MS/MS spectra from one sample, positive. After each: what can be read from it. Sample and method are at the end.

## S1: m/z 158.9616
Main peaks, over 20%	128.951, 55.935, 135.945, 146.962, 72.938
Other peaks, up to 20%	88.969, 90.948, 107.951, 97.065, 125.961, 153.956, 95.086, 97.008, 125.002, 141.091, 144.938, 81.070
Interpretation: Reads as inorganic or metal-containing ion. Observed at 3 s.

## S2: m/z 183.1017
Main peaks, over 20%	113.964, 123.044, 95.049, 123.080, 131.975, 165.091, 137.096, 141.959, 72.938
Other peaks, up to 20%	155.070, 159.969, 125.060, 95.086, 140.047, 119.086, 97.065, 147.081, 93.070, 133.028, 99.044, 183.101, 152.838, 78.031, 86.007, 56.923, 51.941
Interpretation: C10H15O3+; most likely C10H14O3 as [M+H]+. No structure assigned. Observed at 112 s.
Peak formulas, by exact mass: 93.070 = C7H9+; 95.049 = C6H7O+; 95.086 = C7H11+; 97.065 = C6H9O+; 99.044 = C5H7O2+; 119.086 = C9H11+; 123.044 = C7H7O2+; 123.080 = C8H11O+; 125.060 = C7H9O2+; 137.096 = C9H13O+; 140.047 = C7H8O3+•; 147.081 = C10H11O+; 155.070 = C8H11O3+; 165.091 = C10H13O2+; 183.101 = C10H15O3+ (precursor)

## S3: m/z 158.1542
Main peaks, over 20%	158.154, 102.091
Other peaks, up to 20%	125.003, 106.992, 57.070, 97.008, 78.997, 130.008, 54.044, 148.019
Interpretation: C9H20NO+; most likely C9H19NO as [M+H]+. No structure assigned. Observed at 242 s.
Peak formulas, by exact mass: 57.070 = C4H9+; 102.091 = C5H12NO+; 158.154 = C9H20NO+ (precursor)

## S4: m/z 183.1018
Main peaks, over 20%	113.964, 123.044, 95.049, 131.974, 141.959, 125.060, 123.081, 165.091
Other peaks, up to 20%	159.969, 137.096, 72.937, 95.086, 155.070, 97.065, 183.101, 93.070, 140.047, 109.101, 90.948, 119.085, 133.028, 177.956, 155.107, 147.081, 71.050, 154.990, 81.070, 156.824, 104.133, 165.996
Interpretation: C10H15O3+; most likely C10H14O3 as [M+H]+. No structure assigned. Some main peaks are unassigned, so the spectrum may be mixed. Observed at 67 s.

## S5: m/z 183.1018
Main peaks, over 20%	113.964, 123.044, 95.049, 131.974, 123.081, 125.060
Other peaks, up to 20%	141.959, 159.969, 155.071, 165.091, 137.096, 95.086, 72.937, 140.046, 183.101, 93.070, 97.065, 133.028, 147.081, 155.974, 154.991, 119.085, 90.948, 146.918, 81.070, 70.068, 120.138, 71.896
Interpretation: C10H15O3+; most likely C10H14O3 as [M+H]+. No structure assigned. Observed at 36 s.
Peak formulas, by exact mass: 81.070 = C6H9+; 93.070 = C7H9+; 95.049 = C6H7O+; 95.086 = C7H11+; 97.065 = C6H9O+; 119.085 = C9H11+; 123.044 = C7H7O2+; 123.081 = C8H11O+; 125.060 = C7H9O2+; 137.096 = C9H13O+; 140.046 = C7H8O3+•; 147.081 = C10H11O+; 155.071 = C8H11O3+; 165.091 = C10H13O2+; 183.101 = C10H15O3+ (precursor)

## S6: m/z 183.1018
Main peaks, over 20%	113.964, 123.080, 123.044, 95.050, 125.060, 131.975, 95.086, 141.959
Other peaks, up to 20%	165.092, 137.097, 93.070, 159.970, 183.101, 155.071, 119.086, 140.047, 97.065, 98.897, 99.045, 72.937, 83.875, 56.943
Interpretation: C10H15O3+; most likely C10H14O3 as [M+H]+. No structure assigned. Observed at 143 s.
Peak formulas, by exact mass: 93.070 = C7H9+; 95.050 = C6H7O+; 95.086 = C7H11+; 97.065 = C6H9O+; 99.045 = C5H7O2+; 119.086 = C9H11+; 123.044 = C7H7O2+; 123.080 = C8H11O+; 125.060 = C7H9O2+; 137.097 = C9H13O+; 140.047 = C7H8O3+•; 155.071 = C8H11O3+; 165.092 = C10H13O2+; 183.101 = C10H15O3+ (precursor)

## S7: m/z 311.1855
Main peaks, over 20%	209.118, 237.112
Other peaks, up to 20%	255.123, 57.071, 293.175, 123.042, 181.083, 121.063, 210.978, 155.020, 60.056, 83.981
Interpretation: C17H27O5+; most likely C17H26O5 as [M+H]+. No structure assigned. Observed at 267 s.
Peak formulas, by exact mass: 57.071 = C4H9+; 209.118 = C12H17O3+; 237.112 = C13H17O4+; 255.123 = C13H19O5+; 293.175 = C17H25O4+

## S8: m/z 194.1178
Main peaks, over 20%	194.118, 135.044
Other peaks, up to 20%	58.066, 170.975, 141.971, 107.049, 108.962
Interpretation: [M]+ of C11H16NO2; best candidate, uncertain: (4-carboxyphenyl)methyl-trimethylazanium, C[N+](C)(C)Cc1ccc(C(=O)O)cc1. Observed at 15 s.
Peak formulas, by exact mass: 58.066 = C3H8N+; 107.049 = C7H7O+; 135.044 = C8H7O2+; 194.118 = C11H16NO2+ (precursor)
Possible structures for C11H16NO2 [M]+ (probability): (4-carboxyphenyl)methyl-trimethylazanium, C[N+](C)(C)Cc1ccc(C(=O)O)cc1 0.58; (3-carboxyphenyl)methyl-trimethylazanium, C[N+](C)(C)Cc1cccc(C(=O)O)c1 0.06; not listed 0.36

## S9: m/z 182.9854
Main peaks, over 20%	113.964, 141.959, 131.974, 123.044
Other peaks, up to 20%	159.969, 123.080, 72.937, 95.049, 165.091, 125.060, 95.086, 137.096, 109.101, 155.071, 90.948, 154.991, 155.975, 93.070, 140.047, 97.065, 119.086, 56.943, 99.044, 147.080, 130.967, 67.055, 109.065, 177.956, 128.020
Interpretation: Reads as iron adduct ion (FeC5H7N2O2+). Observed at 16 s.

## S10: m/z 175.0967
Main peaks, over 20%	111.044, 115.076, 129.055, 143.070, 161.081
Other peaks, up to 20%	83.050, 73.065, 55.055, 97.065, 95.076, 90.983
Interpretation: [M+H]+ of C8H14O4, probably Dimethyl adipate, COC(=O)CCCCC(=O)OC. Observed at 189 s.
Peak formulas, by exact mass: 55.055 = C4H7+; 73.065 = C4H9O+; 83.050 = C5H7O+; 97.065 = C6H9O+; 111.044 = C6H7O2+; 115.076 = C6H11O2+ from *CCCCC(=O)OC; 129.055 = C6H9O3+; 143.070 = C7H11O3+; 161.081 = C7H13O4+
Possible structures for C8H14O4 [M+H]+ (probability): Dimethyl adipate, COC(=O)CCCCC(=O)OC 0.76; not listed 0.24

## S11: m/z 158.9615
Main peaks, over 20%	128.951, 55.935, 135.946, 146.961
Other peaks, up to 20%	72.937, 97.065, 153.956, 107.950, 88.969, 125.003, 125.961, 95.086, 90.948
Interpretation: Reads as inorganic or metal-containing ion. Observed at 67 s.

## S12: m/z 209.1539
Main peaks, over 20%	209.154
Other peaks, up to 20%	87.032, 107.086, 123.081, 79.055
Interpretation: C13H21O2+; most likely C13H20O2 as [M+H]+. No structure assigned. Observed at 271 s.
Peak formulas, by exact mass: 79.055 = C6H7+; 107.086 = C8H11+; 123.081 = C8H11O+; 209.154 = C13H21O2+ (precursor)
Possible structures for C13H20O2 [M+H]+ (probability): COC=C1CC2CCC1(C)C(=O)C2(C)C 0.22; 2,3-diethyl-4-methoxy-6,6-dimethylcyclohexa-2,4-dien-1-one, CCC1=C(CC)C(OC)=CC(C)(C)C1=O 0.08; 2-[(2,5-dimethylcyclopenta-1,4-dien-1-yl)methoxy]oxane, CC1=CCC(C)=C1COC1CCCCO1 0.06; not listed 0.64

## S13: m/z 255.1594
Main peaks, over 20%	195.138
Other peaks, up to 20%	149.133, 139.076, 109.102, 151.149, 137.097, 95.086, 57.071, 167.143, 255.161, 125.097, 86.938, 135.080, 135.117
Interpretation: C14H23O4+; most likely C14H22O4 as [M+H]+. No structure assigned. Observed at 248 s.
Peak formulas, by exact mass: 57.071 = C4H9+; 95.086 = C7H11+; 109.102 = C8H13+; 125.097 = C8H13O+; 135.080 = C9H11O+; 137.097 = C9H13O+; 139.076 = C8H11O2+; 149.133 = C11H17+; 151.149 = C11H19+; 167.143 = C11H19O+; 195.138 = C12H19O2+; 255.161 = C14H23O4+ (precursor)

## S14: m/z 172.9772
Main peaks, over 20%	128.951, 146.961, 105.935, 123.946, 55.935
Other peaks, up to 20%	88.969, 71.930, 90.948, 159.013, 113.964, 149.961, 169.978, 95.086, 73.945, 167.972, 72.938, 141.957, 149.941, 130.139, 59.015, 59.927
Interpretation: Reads as inorganic or metal-containing ion. Observed at 18 s.

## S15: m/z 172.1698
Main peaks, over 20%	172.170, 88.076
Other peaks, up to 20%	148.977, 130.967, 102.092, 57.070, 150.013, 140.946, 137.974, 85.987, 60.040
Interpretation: C10H22NO+; most likely C10H21NO as [M+H]+. No structure assigned. Observed at 264 s.

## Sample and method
Mass spectrometer: Q Exactive
Study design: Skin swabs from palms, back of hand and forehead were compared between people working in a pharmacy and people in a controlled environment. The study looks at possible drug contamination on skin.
Run type: blank
Title: Pharm vs Control Skin study
